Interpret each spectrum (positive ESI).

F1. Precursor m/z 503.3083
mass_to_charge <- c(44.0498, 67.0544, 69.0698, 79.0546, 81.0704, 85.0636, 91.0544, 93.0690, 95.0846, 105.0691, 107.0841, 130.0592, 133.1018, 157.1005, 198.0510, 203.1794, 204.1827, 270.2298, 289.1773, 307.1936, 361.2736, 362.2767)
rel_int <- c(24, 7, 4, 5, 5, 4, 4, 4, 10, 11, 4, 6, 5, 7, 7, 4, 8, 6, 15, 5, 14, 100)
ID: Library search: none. Formula: undetermined. Fragments with one fitting formula: 157.1005 C12H13+, 105.0691 C8H9+, 81.0704 C6H9+, 79.0546 C6H7+, 67.0544 C5H7+, 44.0498 C2H6N+.

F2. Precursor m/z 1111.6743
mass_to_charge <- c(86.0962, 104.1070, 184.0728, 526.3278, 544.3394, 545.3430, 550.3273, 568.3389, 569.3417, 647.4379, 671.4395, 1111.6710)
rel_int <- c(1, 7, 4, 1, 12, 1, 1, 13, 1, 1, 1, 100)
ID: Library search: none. Formula: undetermined. Fragments with one fitting formula: 104.1070 C5H14NO+, 86.0962 C5H12N+. Often a marker: 104.1070 (choline); isomers are possible.

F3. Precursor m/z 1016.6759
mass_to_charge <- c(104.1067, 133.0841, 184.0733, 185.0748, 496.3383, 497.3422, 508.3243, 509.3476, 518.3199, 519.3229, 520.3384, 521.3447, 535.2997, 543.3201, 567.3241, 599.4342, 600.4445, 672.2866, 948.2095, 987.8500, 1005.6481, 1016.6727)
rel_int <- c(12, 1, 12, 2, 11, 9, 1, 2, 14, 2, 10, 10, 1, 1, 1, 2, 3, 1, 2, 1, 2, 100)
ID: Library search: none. Formula: undetermined. Fragments with one fitting formula: 104.1067 C5H14NO+. Often a marker: 104.1067 (choline); isomers are possible.

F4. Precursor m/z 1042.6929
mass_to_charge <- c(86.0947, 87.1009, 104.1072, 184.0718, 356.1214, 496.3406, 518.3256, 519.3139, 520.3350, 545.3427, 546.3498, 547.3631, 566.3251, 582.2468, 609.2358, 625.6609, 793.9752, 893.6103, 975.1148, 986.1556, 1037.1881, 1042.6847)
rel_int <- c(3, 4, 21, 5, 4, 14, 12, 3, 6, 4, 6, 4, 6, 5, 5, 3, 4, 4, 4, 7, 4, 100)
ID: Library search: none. Formula: undetermined. Fragments with one fitting formula: 104.1072 C5H14NO+. Often a marker: 104.1072 (choline); isomers are possible.

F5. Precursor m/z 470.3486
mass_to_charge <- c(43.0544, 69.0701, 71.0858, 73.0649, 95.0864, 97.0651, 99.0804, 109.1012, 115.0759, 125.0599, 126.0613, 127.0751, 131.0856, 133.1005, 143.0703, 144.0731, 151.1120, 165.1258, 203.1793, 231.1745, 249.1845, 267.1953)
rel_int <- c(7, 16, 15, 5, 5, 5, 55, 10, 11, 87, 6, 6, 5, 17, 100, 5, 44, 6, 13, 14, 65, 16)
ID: C26H48NO6+; most likely C26H44O6 as [M+NH4]+. No structure assigned. Estimated probability 0.76.
Fragment ions: m/z 267.1953 C16H27O3+ | m/z 249.1845 C16H25O2+ | m/z 231.1745 C16H23O+ | m/z 203.1793 C15H23+ | m/z 151.1120 C10H15O+ | m/z 143.0703 C7H11O3+ | m/z 133.1005 C10H13+ | m/z 131.0856 C10H11+ | m/z 127.0751 C7H11O2+ | m/z 125.0599 C7H9O2+ | m/z 115.0759 C6H11O2+ | m/z 109.1012 C8H13+ | m/z 99.0804 C6H11O+ | m/z 97.0651 C6H9O+ | m/z 73.0649 C4H9O+ | m/z 71.0858 C5H11+ | m/z 69.0701 C5H9+ | m/z 43.0544 C3H7+

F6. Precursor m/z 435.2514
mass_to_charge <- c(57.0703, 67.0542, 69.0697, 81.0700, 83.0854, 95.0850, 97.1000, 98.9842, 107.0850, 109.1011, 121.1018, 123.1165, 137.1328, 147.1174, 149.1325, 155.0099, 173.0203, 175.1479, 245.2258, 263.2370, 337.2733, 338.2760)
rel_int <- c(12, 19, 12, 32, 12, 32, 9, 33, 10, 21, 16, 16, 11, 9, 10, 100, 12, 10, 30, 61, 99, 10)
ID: Tentatively the lipid LPA 18:2 (C21H39O7P, [M+H]+). Estimated probability 0.50.
Fragment ions: m/z 337.2733 C21H37O3+ (H3PO4 lost) | m/z 263.2370 C18H31O+ (C3H9O6P lost) | m/z 245.2258 C18H29+ (C3H11O7P lost) | m/z 175.1479 C13H19+ | m/z 173.0203 C3H10O6P+ | m/z 155.0099 C3H8O5P+ | m/z 149.1325 C11H17+ | m/z 147.1174 C11H15+ | m/z 137.1328 C10H17+ | m/z 123.1165 C9H15+ | m/z 121.1018 C9H13+ | m/z 109.1011 C8H13+ | m/z 107.0850 C8H11+ | m/z 98.9842 H4O4P+ | m/z 95.0850 C7H11+ | m/z 83.0854 C6H11+ | m/z 81.0700 C6H9+ | m/z 69.0697 C5H9+ | m/z 67.0542 C5H7+ | m/z 57.0703 C4H9+

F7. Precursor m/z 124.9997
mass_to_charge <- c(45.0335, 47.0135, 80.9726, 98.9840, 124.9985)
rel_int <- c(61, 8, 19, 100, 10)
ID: C2H6O4P+; most likely C2H5O4P as [M+H]+. No structure assigned. Estimated probability 0.74.
Chance of each structure: O=P1(O)OCCO1 as [M+H]+, p=0.39 | 2-Hydroxyethyl phosphate, O=P(O)(O)OCCO as [M+H-H2O]+, p=0.08 | not listed, p=0.53
Fragment ions: m/z 124.9985 precursor | m/z 98.9840 H4O4P+ (C2H2 lost) | m/z 80.9726 H2O3P+ (C2H4O lost) | m/z 45.0335 C2H5O+ (HPO3 lost)

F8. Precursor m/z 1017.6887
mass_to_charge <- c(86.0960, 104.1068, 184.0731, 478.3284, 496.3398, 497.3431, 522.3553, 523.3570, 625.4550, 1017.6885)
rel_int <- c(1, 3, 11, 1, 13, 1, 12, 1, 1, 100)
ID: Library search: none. Formula: undetermined. Fragments with one fitting formula: 104.1068 C5H14NO+, 86.0960 C5H12N+. Often a marker: 104.1068 (choline); isomers are possible.

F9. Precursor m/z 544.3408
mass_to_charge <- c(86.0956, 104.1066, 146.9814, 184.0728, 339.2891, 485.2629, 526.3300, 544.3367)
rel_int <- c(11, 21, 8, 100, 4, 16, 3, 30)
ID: Ion formula probably C26H52NNaO7P+. Likely class: Glycerophospholipids. Estimated probability 0.81.
Fragment ions: m/z 544.3367 precursor | m/z 485.2629 C23H43NaO7P+ (C3H9N lost) | m/z 339.2891 C21H39O3+ | m/z 146.9814 C2H5NaO4P+ | m/z 104.1066 C5H14NO+ | m/z 86.0956 C5H12N+

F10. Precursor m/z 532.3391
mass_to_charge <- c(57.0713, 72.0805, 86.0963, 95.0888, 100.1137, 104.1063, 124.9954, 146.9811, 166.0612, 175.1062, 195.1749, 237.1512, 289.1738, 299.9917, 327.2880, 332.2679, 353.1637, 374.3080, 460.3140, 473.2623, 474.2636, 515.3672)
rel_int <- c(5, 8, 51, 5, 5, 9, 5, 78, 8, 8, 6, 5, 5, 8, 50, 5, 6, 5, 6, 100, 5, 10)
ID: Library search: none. Formula candidates: C25H52NNaO7P+ (score 0.35, explains 68%). Fragments with one fitting formula: 104.1063 C5H14NO+, 86.0963 C5H12N+, 72.0805 C4H10N+. Often a marker: 86.0963 (leucine or isoleucine immonium); isomers are possible.

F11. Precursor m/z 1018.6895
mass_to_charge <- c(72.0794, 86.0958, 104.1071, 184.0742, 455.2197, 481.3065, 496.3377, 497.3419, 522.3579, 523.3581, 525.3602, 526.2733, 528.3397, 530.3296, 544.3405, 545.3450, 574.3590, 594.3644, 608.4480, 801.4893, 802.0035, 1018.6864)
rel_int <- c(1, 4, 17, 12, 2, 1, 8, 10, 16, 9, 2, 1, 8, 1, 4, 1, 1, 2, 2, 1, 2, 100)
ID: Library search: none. Formula: undetermined. Fragments with one fitting formula: 104.1071 C5H14NO+, 86.0958 C5H12N+. Often a marker: 104.1071 (choline); isomers are possible.

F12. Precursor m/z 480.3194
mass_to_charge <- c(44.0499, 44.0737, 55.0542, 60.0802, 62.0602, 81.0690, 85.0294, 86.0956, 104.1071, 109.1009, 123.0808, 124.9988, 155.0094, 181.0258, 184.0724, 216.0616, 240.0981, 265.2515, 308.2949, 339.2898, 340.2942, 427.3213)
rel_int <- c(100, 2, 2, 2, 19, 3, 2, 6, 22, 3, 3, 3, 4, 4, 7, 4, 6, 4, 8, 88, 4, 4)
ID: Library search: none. Formula: undetermined. Fragments with one fitting formula: 104.1071 C5H14NO+, 86.0956 C5H12N+, 62.0602 C2H8NO+, 44.0499 C2H6N+. Often a marker: 104.1071 (choline); isomers are possible.

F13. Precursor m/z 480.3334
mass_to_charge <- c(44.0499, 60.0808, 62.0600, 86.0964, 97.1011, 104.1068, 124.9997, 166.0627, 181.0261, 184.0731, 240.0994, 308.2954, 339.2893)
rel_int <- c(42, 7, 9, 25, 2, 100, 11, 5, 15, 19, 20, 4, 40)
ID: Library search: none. Formula: undetermined. Fragments with one fitting formula: 104.1068 C5H14NO+, 86.0964 C5H12N+, 62.0600 C2H8NO+, 60.0808 C3H10N+, 44.0499 C2H6N+. Often a marker: 104.1068 (choline); isomers are possible.

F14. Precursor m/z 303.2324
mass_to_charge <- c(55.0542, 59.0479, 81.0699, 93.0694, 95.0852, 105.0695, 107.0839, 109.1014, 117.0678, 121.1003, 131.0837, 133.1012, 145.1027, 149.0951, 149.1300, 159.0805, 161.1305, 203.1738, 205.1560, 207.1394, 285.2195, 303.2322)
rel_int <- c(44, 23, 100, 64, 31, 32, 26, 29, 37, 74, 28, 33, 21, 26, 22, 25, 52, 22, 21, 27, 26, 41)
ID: Composition C20H31O2+; not identified further.

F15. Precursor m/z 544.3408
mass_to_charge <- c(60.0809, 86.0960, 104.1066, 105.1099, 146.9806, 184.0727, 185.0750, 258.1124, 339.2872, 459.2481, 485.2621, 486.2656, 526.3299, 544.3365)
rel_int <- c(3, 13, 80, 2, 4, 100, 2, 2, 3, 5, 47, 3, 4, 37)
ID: Ion formula probably C26H52NNaO7P+. Likely class: Glycerophospholipids. Estimated probability 0.81.
Fragment ions: m/z 544.3365 precursor | m/z 485.2621 C23H43NaO7P+ (C3H9N lost) | m/z 459.2481 C21H41NaO7P+ (C5H11N lost) | m/z 104.1066 C5H14NO+ | m/z 86.0960 C5H12N+

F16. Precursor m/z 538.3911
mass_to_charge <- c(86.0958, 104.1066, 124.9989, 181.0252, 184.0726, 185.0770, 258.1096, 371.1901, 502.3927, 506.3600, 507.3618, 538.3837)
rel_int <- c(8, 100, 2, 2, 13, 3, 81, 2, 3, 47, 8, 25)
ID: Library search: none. Formula: undetermined. Fragments with one fitting formula: 104.1066 C5H14NO+, 86.0958 C5H12N+. Often a marker: 104.1066 (choline); isomers are possible.

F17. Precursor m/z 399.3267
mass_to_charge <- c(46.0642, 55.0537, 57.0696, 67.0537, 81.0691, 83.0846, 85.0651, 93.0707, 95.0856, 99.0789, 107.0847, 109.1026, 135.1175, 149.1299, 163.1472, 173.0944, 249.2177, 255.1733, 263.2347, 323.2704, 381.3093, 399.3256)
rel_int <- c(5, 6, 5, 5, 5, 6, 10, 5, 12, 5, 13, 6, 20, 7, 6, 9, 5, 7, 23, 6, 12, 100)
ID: Ion formula probably C27H43O2+.

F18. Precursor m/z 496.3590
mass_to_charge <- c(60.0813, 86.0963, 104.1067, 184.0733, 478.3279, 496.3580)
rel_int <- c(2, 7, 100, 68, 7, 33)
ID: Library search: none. Formula candidates: C25H55NO4PS+ (score 0.50, explains 79%). Fragments with one fitting formula: 104.1067 C5H14NO+, 86.0963 C5H12N+. Often a marker: 104.1067 (choline); isomers are possible.

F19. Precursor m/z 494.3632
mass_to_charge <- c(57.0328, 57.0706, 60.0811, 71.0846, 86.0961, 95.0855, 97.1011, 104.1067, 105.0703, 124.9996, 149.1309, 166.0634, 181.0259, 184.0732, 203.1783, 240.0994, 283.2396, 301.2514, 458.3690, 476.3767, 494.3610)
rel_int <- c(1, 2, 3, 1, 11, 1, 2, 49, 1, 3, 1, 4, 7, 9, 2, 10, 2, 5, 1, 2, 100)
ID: Tentatively the lipid LPC O-17:1 (C25H52NO6P, [M+H]+). Estimated probability 0.55.
Fragment ions: m/z 494.3610 precursor | m/z 240.0994 C8H19NO5P+ | m/z 184.0732 C5H15NO4P+ | m/z 181.0259 C5H10O5P+ | m/z 166.0634 C5H13NO3P+ | m/z 124.9996 C2H6O4P+ | m/z 104.1067 C5H14NO+ | m/z 86.0961 C5H12N+ | m/z 60.0811 C3H10N+

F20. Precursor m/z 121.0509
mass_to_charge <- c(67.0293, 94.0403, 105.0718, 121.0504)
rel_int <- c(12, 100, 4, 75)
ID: Likely Purine, c1ncc2nc[nH]c2n1 (C5H4N4, [M+H]+). Estimated probability 0.85.
Chance of each structure for C5H4N4 [M+H]+: Purine, c1ncc2nc[nH]c2n1, p=0.85 | not listed, p=0.15
Fragment ions: m/z 121.0504 precursor | m/z 94.0403 C4H4N3+ (HCN lost) | m/z 67.0293 C3H3N2+ (C2H2N2 lost)

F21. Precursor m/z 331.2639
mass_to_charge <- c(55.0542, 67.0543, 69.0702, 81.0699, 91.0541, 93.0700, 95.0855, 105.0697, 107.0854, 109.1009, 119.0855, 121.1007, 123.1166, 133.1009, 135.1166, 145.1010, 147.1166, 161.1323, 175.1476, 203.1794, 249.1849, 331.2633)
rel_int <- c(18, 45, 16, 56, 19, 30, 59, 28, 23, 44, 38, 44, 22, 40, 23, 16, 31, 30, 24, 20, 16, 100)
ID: Tentatively the lipid FA 22:4;O (C22H36O3, [M+H-H2O]+). Estimated probability 0.84.
Fragment ions: m/z 331.2633 precursor | m/z 249.1849 C16H25O2+ (C6H10 lost) | m/z 203.1794 C15H23+ (C7H12O2 lost) | m/z 175.1476 C13H19+ (C9H16O2 lost) | m/z 161.1323 C12H17+ (C10H18O2 lost) | m/z 147.1166 C11H15+ (C11H20O2 lost) | m/z 145.1010 C11H13+ (C11H22O2 lost) | m/z 135.1166 C10H15+ (C12H20O2 lost) | m/z 133.1009 C10H13+ (C12H22O2 lost) | m/z 123.1166 C9H15+ | m/z 121.1007 C9H13+ | m/z 119.0855 C9H11+ | m/z 109.1009 C8H13+ | m/z 107.0854 C8H11+ | m/z 105.0697 C8H9+ | m/z 95.0855 C7H11+ | m/z 93.0700 C7H9+ | m/z 91.0541 C7H7+ | m/z 81.0699 C6H9+ | m/z 69.0702 C5H9+ | m/z 67.0543 C5H7+ | m/z 55.0542 C4H7+

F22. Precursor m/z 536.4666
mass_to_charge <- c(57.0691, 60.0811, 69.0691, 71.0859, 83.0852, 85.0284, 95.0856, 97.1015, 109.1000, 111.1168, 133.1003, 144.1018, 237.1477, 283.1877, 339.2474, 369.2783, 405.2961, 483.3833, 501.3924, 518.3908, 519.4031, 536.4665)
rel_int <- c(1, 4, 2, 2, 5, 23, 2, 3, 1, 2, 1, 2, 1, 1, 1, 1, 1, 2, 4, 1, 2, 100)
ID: Tentatively the lipid CAR 26:2 (C33H61NO4, [M+H]+). Estimated probability 0.59.
Fragment ions: m/z 536.4665 precursor | m/z 237.1477 C14H21O3+ | m/z 144.1018 C7H14NO2+ | m/z 133.1003 C10H13+ | m/z 111.1168 C8H15+ | m/z 109.1000 C8H13+ | m/z 97.1015 C7H13+ | m/z 95.0856 C7H11+ | m/z 85.0284 C4H5O2+ | m/z 83.0852 C6H11+ | m/z 71.0859 C5H11+ | m/z 69.0691 C5H9+ | m/z 60.0811 C3H10N+ | m/z 57.0691 C4H9+

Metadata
Organism: Homo sapiens
Acquired on: 6545 Q-TOF LC/MS
Run details: dose: 40 uL injection
Data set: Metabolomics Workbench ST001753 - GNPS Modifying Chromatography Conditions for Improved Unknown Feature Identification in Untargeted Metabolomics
